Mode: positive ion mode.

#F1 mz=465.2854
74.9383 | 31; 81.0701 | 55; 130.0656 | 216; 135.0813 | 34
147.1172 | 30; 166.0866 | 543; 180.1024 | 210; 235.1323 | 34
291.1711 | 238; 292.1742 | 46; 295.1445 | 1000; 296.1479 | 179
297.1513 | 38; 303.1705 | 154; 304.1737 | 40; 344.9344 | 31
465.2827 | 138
Small ions: 166.0866 C9H12NO2+, 130.0656 C9H8N+, 81.0701 C6H9+. Commonly read as 130.0656 (indole methylene), though other structures fit. It comes off at 4.2 min.

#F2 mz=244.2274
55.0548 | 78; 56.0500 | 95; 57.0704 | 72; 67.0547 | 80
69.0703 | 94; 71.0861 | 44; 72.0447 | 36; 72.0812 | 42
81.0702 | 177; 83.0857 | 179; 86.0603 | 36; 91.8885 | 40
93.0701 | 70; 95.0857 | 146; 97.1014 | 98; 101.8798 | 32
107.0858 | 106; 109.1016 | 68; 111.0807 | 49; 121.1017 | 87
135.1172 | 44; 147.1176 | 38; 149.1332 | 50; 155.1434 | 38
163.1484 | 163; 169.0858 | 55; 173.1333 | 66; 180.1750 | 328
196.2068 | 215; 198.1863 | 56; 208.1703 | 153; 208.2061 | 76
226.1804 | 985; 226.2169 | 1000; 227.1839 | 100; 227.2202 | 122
Ion C14H30NO2+, likely [M+H]+ of C14H29NO2; structure open. (p = 0.72). It comes off at 3.9 min.
Assigned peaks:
  m/z 55.0548 C4H7+
  m/z 56.0500 C3H6N+
  m/z 57.0704 C4H9+
  m/z 67.0547 C5H7+
  m/z 69.0703 C5H9+
  m/z 71.0861 C5H11+
  m/z 72.0812 C4H10N+
  m/z 81.0702 C6H9+
  m/z 83.0857 C6H11+
  m/z 93.0701 C7H9+
  m/z 95.0857 C7H11+
  m/z 97.1014 C7H13+
  m/z 107.0858 C8H11+
  m/z 109.1016 C8H13+
  m/z 111.0807 C7H11O+
  m/z 121.1017 C9H13+
  m/z 149.1332 C11H17+ (C3H13NO2 lost)
  m/z 163.1484 C12H19+ (C2H11NO2 lost)
  m/z 180.1750 C12H22N+ (C2H8O2 lost)
  m/z 196.2068 C13H26N+ (CH4O2 lost)
  m/z 198.1863 C12H24NO+ (C2H6O lost)
  m/z 208.2061 C14H26N+ (2 H2O lost)
  m/z 226.2169 C14H28NO+ (H2O lost)

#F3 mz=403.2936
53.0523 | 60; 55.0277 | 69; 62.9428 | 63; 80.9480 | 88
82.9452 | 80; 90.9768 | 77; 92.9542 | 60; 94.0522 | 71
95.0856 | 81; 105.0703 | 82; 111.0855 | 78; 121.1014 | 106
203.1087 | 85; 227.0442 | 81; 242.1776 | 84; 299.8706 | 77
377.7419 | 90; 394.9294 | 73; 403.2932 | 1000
Ion formula C22H40N2NaO3+; adduct and structure open. Another ion of the same compound would help confirm this. It comes off at 3.6 min.

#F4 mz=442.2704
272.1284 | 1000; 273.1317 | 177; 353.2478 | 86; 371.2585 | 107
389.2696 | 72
Formula candidates: C25H36N3O4+, score 0.42. It comes off at 3.7 min.

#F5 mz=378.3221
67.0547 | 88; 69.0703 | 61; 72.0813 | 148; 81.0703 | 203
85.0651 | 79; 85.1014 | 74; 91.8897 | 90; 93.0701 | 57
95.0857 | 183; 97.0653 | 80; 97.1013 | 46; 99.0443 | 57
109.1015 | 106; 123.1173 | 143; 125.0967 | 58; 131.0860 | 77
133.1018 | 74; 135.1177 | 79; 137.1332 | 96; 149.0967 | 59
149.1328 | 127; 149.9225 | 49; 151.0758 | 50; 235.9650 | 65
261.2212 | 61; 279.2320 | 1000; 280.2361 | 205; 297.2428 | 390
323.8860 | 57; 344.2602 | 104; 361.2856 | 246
Ion C20H44NO5+, likely [M+NH4]+ of C20H40O5; structure open. (p = 0.76). It comes off at 4.0 min.
Assigned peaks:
  m/z 67.0547 C5H7+
  m/z 69.0703 C5H9+
  m/z 81.0703 C6H9+
  m/z 85.0651 C5H9O+
  m/z 85.1014 C6H13+
  m/z 93.0701 C7H9+
  m/z 95.0857 C7H11+
  m/z 97.0653 C6H9O+
  m/z 97.1013 C7H13+
  m/z 99.0443 C5H7O2+
  m/z 109.1015 C8H13+
  m/z 123.1173 C9H15+
  m/z 125.0967 C8H13O+
  m/z 131.0860 C10H11+
  m/z 133.1018 C10H13+
  m/z 135.1177 C10H15+
  m/z 137.1332 C10H17+
  m/z 149.0967 C10H13O+
  m/z 149.1328 C11H17+
  m/z 151.0758 C9H11O2+
  m/z 261.2212 C18H29O+
  m/z 279.2320 C18H31O2+ (C2H13NO3 lost)
  m/z 297.2428 C18H33O3+ (C2H11NO2 lost)

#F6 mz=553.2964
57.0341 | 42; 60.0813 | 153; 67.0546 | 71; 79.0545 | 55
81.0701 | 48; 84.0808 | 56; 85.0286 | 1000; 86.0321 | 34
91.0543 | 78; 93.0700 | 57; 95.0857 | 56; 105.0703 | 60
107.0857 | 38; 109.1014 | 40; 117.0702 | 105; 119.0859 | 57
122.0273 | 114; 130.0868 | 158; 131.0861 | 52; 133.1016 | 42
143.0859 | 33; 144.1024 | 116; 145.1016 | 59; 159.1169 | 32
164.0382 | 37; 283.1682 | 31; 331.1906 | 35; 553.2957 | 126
Small ions: 145.1016 C11H13+, 144.1024 C7H14NO2+, 131.0861 C10H11+, 130.0868 C6H12NO2+, 119.0859 C9H11+, 117.0702 C9H9+, 105.0703 C8H9+, 95.0857 C7H11+, 93.0700 C7H9+, 91.0543 C7H7+, 85.0286 C4H5O2+, 84.0808 C5H10N+, 79.0545 C6H7+, 67.0546 C5H7+, 60.0813 C3H10N+. Commonly read as 85.0286 (the acylcarnitine marker), though other structures fit. Formula candidates: C24H45N2O12+, score 0.14. It comes off at 4.0 min.

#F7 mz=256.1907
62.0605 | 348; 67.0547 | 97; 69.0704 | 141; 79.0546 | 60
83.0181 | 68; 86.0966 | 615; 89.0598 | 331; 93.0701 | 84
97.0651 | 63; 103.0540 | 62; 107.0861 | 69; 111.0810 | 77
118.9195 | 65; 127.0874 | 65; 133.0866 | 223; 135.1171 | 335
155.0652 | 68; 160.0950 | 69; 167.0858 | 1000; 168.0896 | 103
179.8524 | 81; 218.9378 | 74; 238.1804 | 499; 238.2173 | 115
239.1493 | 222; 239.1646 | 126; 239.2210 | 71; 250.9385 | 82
Ion formula probably C14H26NO3+. (p = 0.79). It comes off at 3.4 min.
Assigned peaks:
  m/z 62.0605 C2H8NO+
  m/z 67.0547 C5H7+
  m/z 69.0704 C5H9+
  m/z 79.0546 C6H7+
  m/z 86.0966 C5H12N+
  m/z 93.0701 C7H9+
  m/z 97.0651 C6H9O+
  m/z 103.0540 C8H7+
  m/z 107.0861 C8H11+
  m/z 111.0810 C7H11O+
  m/z 135.1171 C10H15+
  m/z 238.1804 C14H24NO2+ (H2O lost)
  m/z 239.1646 C14H23O3+ (NH3 lost)

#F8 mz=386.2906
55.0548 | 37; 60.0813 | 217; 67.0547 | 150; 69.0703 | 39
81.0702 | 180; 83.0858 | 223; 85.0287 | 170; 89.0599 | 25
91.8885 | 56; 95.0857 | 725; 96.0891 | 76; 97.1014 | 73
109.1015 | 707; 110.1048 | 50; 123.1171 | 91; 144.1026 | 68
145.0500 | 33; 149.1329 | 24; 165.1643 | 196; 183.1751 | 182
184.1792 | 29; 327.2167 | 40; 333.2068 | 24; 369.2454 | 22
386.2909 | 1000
Ion C21H40NO5+, likely [M+H]+ of C21H39NO5; structure open. (p = 0.83). It comes off at 4.3 min.
Assigned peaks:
  m/z 55.0548 C4H7+
  m/z 60.0813 C3H10N+
  m/z 67.0547 C5H7+
  m/z 69.0703 C5H9+
  m/z 81.0702 C6H9+
  m/z 83.0858 C6H11+
  m/z 85.0287 C4H5O2+
  m/z 95.0857 C7H11+
  m/z 97.1014 C7H13+
  m/z 109.1015 C8H13+
  m/z 123.1171 C9H15+
  m/z 144.1026 C7H14NO2+
  m/z 145.0500 C6H9O4+
  m/z 165.1643 C12H21+
  m/z 183.1751 C12H23O+
  m/z 327.2167 C18H31O5+ (C3H9N lost)
  m/z 386.2909 precursor

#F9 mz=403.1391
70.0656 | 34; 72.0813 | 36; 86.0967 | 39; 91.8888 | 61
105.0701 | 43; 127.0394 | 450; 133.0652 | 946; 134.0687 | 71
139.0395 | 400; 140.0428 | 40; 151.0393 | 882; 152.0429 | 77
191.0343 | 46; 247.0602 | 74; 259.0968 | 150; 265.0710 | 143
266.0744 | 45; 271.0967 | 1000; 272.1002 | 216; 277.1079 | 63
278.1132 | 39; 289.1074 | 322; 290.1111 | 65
Ion formula probably C21H23O8+. (p = 0.66). It comes off at 3.1 min.
Assigned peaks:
  m/z 105.0701 C8H9+
  m/z 127.0394 C6H7O3+
  m/z 133.0652 C9H9O+
  m/z 139.0395 C7H7O3+
  m/z 151.0393 C8H7O3+
  m/z 191.0343 C10H7O4+
  m/z 247.0602 C13H11O5+
  m/z 259.0968 C15H15O4+
  m/z 265.0710 C13H13O6+
  m/z 271.0967 C16H15O4+
  m/z 277.1079 C15H17O5+
  m/z 289.1074 C16H17O5+

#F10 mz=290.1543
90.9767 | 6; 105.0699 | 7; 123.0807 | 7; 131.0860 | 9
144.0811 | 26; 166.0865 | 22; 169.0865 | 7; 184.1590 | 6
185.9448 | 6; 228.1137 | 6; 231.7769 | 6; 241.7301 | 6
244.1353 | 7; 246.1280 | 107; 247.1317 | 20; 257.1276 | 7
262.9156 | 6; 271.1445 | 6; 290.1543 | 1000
Formula candidates: C20H20NO+, score 0.76. Top candidate: [M+H]+ of C20H19NO. Assuming C20H20NO+: main product ions: 246.1280 C18H16N+, 144.0811 C10H10N+, 131.0860 C10H11+, 123.0807 C8H11O+, 105.0699 C8H9+. It comes off at 3.3 min.

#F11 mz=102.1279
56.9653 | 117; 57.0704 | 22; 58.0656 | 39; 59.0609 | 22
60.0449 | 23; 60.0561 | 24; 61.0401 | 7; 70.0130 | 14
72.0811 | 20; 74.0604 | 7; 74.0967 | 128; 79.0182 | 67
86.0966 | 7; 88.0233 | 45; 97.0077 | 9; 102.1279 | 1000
Tentatively Triethylamine, CCN(CC)CC (C6H15N, [M+H]+). It comes off at 3.2 min.

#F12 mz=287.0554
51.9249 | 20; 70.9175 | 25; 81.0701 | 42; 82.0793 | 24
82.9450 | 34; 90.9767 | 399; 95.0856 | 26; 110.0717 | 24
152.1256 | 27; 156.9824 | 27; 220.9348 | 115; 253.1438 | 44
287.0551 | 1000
Likely inorganic or metal-containing ion. (p = 0.80). It comes off at 3.5 min.

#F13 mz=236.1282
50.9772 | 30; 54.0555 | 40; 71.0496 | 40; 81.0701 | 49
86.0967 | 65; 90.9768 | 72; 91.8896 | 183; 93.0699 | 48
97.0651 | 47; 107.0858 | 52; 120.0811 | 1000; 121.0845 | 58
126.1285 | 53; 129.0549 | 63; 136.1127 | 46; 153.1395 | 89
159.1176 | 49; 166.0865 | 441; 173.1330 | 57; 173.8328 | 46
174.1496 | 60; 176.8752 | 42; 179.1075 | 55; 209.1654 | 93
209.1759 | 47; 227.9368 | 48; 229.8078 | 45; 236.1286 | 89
Likely Phe-C4:0, CCCC(=O)NC(Cc1ccccc1)C(=O)O (C13H17NO3, [M+H]+). (p = 0.70). It comes off at 3.3 min.
Candidates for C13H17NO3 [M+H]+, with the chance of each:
  Phe-C4:0, CCCC(=O)NC(Cc1ccccc1)C(=O)O, p=70%
  2-(2-methylpropanoylamino)-3-phenylpropanoic acid, CC(C)C(=O)NC(Cc1ccccc1)C(=O)O, p=5%
  other, p=25%
Assigned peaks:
  m/z 71.0496 C4H7O+ (*C(=O)CCC)
  m/z 81.0701 C6H9+
  m/z 86.0967 C5H12N+
  m/z 93.0699 C7H9+ (*Cc1ccccc1)
  m/z 97.0651 C6H9O+
  m/z 107.0858 C8H11+
  m/z 120.0811 C8H10N+ phenylalanine immonium
  m/z 129.0549 C6H9O3+
  m/z 136.1127 C9H14N+
  m/z 159.1176 C12H15+ (CH3NO3 lost)
  m/z 166.0865 C9H12NO2+ (*NC(Cc1ccccc1)C(=O)O)
  m/z 179.1075 C11H15O2+ (C2H3NO lost)
  m/z 236.1286 precursor

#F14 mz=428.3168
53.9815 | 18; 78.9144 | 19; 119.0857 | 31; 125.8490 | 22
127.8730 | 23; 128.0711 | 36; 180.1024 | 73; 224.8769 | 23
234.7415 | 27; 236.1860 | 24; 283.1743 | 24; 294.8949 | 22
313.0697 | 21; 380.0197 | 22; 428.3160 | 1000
Ion formula probably C27H42NO3+. It comes off at 3.5 min.

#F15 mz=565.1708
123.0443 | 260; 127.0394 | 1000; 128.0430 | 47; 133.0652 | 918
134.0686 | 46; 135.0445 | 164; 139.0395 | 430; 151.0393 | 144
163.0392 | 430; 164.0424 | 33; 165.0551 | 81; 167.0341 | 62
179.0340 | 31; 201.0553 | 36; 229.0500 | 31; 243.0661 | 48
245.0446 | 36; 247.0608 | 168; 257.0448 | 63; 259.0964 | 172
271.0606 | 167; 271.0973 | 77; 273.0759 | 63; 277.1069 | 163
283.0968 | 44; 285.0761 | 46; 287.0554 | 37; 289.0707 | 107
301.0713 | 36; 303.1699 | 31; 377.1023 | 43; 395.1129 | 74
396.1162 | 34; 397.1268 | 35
Ion C30H29O11+, likely [M+H]+ of C30H28O11; structure open. (p = 0.77). It comes off at 3.1 min.
Assigned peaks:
  m/z 123.0443 C7H7O2+
  m/z 127.0394 C6H7O3+
  m/z 133.0652 C9H9O+
  m/z 135.0445 C8H7O2+
  m/z 139.0395 C7H7O3+
  m/z 151.0393 C8H7O3+
  m/z 163.0392 C9H7O3+
  m/z 165.0551 C9H9O3+
  m/z 167.0341 C8H7O4+
  m/z 243.0661 C14H11O4+
  m/z 247.0608 C13H11O5+
  m/z 257.0448 C14H9O5+
  m/z 259.0964 C15H15O4+
  m/z 271.0606 C15H11O5+
  m/z 271.0973 C16H15O4+
  m/z 273.0759 C15H13O5+
  m/z 277.1069 C15H17O5+
  m/z 283.0968 C17H15O4+
  m/z 285.0761 C16H13O5+
  m/z 289.0707 C15H13O6+
  m/z 377.1023 C22H17O6+
  m/z 395.1129 C22H19O7+

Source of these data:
Organism or sample type: Homo sapiens
Mass spectrometer: Q Exactive
Study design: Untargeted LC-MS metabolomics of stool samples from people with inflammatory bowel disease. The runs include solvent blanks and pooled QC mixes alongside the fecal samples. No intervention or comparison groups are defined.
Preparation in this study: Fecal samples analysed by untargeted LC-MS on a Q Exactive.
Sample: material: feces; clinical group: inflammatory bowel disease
Study: IBD Stool Samples Metabolomics
